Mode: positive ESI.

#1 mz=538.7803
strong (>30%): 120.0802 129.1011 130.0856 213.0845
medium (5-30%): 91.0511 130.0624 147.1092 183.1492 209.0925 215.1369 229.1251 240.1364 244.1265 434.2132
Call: Fragments with one fitting formula: 120.0802 C8H10N+. Often a marker: 120.0802 (phenylalanine immonium); isomers are possible. Elutes at 3.9 min.

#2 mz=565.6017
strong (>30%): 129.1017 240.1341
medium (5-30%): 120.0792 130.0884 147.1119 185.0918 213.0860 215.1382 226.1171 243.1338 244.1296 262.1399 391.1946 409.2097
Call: Fragments with one fitting formula: 147.1119 C6H15N2O2+, 129.1017 C6H13N2O+. Elutes at 3.9 min.

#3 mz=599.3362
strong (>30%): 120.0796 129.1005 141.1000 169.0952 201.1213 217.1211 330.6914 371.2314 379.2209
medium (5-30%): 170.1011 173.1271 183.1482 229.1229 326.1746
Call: Tentative composition C27H47N6O9+. This scan alone may not settle the call. Confidence 0.67. Elutes at 4.0 min.

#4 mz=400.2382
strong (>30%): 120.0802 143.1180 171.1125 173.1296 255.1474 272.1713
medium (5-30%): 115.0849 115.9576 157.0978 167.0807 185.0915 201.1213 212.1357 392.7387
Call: Fragments with one fitting formula: 167.0807 C8H11N2O2+, 143.1180 C7H15N2O+, 120.0802 C8H10N+. Often a marker: 120.0802 (phenylalanine immonium); isomers are possible. Elutes at 4.0 min.

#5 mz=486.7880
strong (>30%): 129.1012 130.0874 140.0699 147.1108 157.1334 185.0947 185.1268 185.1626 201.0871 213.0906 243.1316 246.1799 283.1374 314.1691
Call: Fragments with one fitting formula: 157.1334 C8H17N2O+, 140.0699 C7H10NO2+. Elutes at 4.0 min.

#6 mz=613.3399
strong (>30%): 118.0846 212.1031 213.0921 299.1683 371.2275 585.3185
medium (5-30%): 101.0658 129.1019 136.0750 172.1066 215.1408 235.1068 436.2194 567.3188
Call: Fragments with one fitting formula: 172.1066 C7H14N3O2+, 129.1019 C6H13N2O+. Elutes at 4.1 min.

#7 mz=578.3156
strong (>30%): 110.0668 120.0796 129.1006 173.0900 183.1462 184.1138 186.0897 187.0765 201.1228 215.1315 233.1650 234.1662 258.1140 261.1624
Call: Ion C28H44N5O8+, likely [M+H]+ of C28H43N5O8; structure open. This scan alone may not settle the call. Confidence 0.75. Elutes at 4.1 min.
Structure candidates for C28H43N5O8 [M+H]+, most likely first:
0.06 CCC(C)C(NC(=O)C(N)Cc1ccccc1)C(=O)NC(CCC(=O)O)C(=O)NC(C)C(=O)NC(C(=O)O)C(C)C (in silico)
0.04 CC(C)CC(NC(=O)C(N)Cc1ccccc1)C(=O)NC(CCC(=O)O)C(=O)NC(C)C(=O)NC(C(=O)O)C(C)C (in silico)
0.90 other

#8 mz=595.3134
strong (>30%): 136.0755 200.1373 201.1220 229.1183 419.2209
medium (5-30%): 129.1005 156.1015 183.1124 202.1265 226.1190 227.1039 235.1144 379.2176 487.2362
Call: Fragments with one fitting formula: 156.1015 C8H14NO2+, 136.0755 C8H10NO+. Often a marker: 136.0755 (tyrosine immonium); isomers are possible. Elutes at 4.2 min.

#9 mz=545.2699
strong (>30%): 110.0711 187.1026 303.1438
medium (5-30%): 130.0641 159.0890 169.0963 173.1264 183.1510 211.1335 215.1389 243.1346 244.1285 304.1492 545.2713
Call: Assigned ions: 304.1492 C12H22N3O6+, 244.1285 C10H18N3O4+, 243.1346 C12H15N6+, 215.1389 C10H19N2O3+, 130.0641 C9H8N+, 110.0711 C5H8N3+. Tentative composition C26H37N6O7+. Confidence 0.52. Elutes at 4.2 min.

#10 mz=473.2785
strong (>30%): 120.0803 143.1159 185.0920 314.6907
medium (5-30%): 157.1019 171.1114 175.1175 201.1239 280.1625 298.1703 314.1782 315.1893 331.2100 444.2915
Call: Fragments with one fitting formula: 120.0803 C8H10N+. Often a marker: 120.0803 (phenylalanine immonium); isomers are possible. Elutes at 4.2 min.

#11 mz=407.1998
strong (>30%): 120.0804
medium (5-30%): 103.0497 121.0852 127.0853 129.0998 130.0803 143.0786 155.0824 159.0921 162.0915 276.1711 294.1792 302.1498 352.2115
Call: Fragments with one fitting formula: 120.0804 C8H10N+, 103.0497 C3H7N2O2+. Often a marker: 120.0804 (phenylalanine immonium); isomers are possible. Elutes at 4.3 min.

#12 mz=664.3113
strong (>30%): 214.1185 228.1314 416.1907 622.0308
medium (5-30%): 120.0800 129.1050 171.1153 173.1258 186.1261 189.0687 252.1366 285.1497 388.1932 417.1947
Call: Fragments with one fitting formula: 171.1153 C13H15+, 120.0800 C8H10N+. Often a marker: 120.0800 (phenylalanine immonium); isomers are possible. Elutes at 4.3 min.

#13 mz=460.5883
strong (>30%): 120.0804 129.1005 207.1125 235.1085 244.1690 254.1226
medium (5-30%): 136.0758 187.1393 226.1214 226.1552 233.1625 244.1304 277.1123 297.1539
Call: Fragments with one fitting formula: 136.0758 C8H10NO+, 120.0804 C8H10N+. Often a marker: 136.0758 (tyrosine immonium), 120.0804 (phenylalanine immonium); isomers are possible. Elutes at 4.7 min.

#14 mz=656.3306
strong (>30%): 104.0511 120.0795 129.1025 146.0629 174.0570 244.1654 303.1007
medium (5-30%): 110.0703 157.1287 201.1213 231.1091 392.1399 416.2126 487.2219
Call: Fragments with one fitting formula: 120.0795 C8H10N+, 110.0703 C5H8N3+. Often a marker: 120.0795 (phenylalanine immonium), 110.0703 (histidine immonium); isomers are possible. Elutes at 4.9 min.

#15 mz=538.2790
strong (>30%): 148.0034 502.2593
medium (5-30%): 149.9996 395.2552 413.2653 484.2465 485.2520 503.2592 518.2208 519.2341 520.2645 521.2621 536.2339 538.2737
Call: Mass differences fit 3 H2O to 484.2465. Ion C26H45NNaO7S+, likely [M+Na]+ of C26H45NO7S; structure open. Confidence 0.97. Elutes at 5.0 min.
Structure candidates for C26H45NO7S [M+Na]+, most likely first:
0.30 taurohyocholic acid, CC(CCC(=O)NCCS(=O)(=O)O)C1CCC2C3C(O)C(O)C4CC(O)CCC4(C)C3CCC12C
0.04 CC(CCC(=O)NCCS(=O)(=O)O)C1CCC2C3C(O)CC4CC(O)CCC4(C)C3C(O)CC12C
0.04 CC(CCC(=O)NCCS(=O)(=O)O)C1CCC2C3CC(O)C4CC(O)CCC4(C)C3CC(O)C12C
0.62 other

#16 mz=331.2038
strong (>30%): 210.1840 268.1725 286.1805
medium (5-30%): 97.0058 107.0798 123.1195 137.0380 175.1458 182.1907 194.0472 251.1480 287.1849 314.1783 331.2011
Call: Mass differences fit CH3NO to 286.1805. Ranked ion formulas (unconfirmed): C16H31N2O3S+ (47% of fragment height). Top candidate: [M+H]+ of C16H30N2O3S. Elutes at 5.1 min.

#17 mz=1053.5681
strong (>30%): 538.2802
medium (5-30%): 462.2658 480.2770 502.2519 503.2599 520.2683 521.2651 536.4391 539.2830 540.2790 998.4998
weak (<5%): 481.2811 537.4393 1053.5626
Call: Ion formula C52H90N2NaO14S2+; adduct and structure open. Much of the strong signal is not assigned to this ion. Elutes at 5.1 min.

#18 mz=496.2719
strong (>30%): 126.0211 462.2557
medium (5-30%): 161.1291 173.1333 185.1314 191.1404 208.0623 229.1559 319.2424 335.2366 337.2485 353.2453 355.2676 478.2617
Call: Mass differences fit H2O to 478.2617. Fragments: 335.2366 C24H31O+, 208.0623 C7H14NO4S+, 126.0211 C2H8NO3S+. Ion C26H42NO6S+, likely [M+H]+ of C26H41NO6S; structure open. Confidence 0.72. Elutes at 5.2 min.
Structure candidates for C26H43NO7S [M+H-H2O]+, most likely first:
0.15 7-oxo-taurodeoxycholate, CC(CCC(=O)NCCS(=O)(=O)O)C1CCC2C3C(=O)CC4CC(O)CCC4(C)C3CC(O)C12C
0.85 other

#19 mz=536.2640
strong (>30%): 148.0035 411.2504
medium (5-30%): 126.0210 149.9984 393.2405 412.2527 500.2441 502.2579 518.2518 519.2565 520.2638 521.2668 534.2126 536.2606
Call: Mass differences fit H2O to 518.2518. Fragments: 518.2518 C26H41NNaO6S+, 393.2405 C21H38NaO3S+, 149.9984 C5H5NNaOS+, 148.0035 C2H7NNaO3S+, 126.0210 C2H8NO3S+. Tentatively CC(CCC(=O)NCCS(=O)(=O)O)C1CCC2C3C(O)CC4CC(O)CCC4(C)C3CC(=O)C12C or a related isomer (C26H43NO7S, [M+Na]+). Confidence 0.60. Elutes at 5.2 min.

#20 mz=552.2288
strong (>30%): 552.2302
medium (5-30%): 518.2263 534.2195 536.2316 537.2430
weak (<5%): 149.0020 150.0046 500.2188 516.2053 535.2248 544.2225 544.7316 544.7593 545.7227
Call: Mass differences fit 2 H2O to 516.2053. Ranked ion formulas (unconfirmed): C27H33F3N3O6+ (62% of fragment height). Elutes at 5.2 min.

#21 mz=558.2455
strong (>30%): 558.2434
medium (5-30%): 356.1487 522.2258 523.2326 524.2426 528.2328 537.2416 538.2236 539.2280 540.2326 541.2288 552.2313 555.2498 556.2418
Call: Mass differences fit H2O to 540.2326, CH2O to 528.2328. Elutes at 5.3 min.

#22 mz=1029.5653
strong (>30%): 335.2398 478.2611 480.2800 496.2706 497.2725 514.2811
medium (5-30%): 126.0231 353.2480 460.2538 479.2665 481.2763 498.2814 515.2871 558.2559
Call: Tentative composition C52H87N2O14S2+. The selected precursor is its M+2 isotope peak. Confidence 0.78. Elutes at 5.3 min.

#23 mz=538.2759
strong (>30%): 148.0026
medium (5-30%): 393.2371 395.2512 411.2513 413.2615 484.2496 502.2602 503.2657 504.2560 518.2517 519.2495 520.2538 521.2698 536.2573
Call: Assigned ions: 411.2513 C26H35O4+, 393.2371 C24H34NaO3+. Tentative composition C29H41NNaO7+. Confidence 0.56. Elutes at 5.4 min.

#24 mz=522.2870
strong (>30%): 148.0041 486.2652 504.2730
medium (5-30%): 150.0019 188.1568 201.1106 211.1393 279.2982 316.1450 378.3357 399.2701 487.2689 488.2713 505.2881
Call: Mass differences fit H2O to 504.2730, 2 H2O to 486.2652. Fragments: 504.2730 C26H43NNaO5S+, 150.0019 C3H4NO6+. Tentative composition C26H45NNaO6S+. Elutes at 5.4 min.

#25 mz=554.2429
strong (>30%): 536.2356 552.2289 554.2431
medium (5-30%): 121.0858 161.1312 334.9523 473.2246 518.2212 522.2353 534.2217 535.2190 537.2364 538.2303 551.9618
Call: Mass differences fit 2 H2O to 518.2212. Fragments with one fitting formula: 161.1312 C12H17+, 121.0858 C5H13O3+. Ranked ion formulas (unconfirmed): C27H35F3N3O6+ (54% of fragment height). Elutes at 5.5 min.

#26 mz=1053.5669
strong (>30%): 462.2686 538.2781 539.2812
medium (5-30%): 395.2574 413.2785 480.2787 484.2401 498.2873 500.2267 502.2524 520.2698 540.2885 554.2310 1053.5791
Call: Ion formula C52H90N2NaO14S2+; adduct and structure open. This scan alone may not settle the call. Much of the strong signal is not assigned to this ion. Elutes at 5.8 min.

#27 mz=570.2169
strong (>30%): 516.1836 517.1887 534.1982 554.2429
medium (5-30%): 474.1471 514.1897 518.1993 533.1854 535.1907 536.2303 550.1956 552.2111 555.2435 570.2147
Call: Mass differences fit 3 H2O to 516.1836. Elutes at 5.8 min.

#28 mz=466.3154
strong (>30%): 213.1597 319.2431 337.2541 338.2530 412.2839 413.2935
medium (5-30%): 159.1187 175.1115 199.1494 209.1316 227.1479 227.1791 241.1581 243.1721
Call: Mass differences fit 3 H2O to 412.2839. Ion formula C26H44NO6+; adduct and structure open. This scan alone may not settle the call. Elutes at 6.2 min.

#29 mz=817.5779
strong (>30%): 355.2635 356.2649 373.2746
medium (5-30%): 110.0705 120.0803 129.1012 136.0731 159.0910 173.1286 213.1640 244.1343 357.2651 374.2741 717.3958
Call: Fragments with one fitting formula: 159.0910 C10H11N2+, 120.0803 C8H10N+, 110.0705 C5H8N3+. Elutes at 6.9 min.

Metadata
Organism: Mus musculus
Mass spectrometer: maXis
Preparation in this study: Aqueous and organic extraction fractions; LC-MS on a Bruker maXis QTOF.
This injection: extract: aqueous
Study: Mouse dataset
Repository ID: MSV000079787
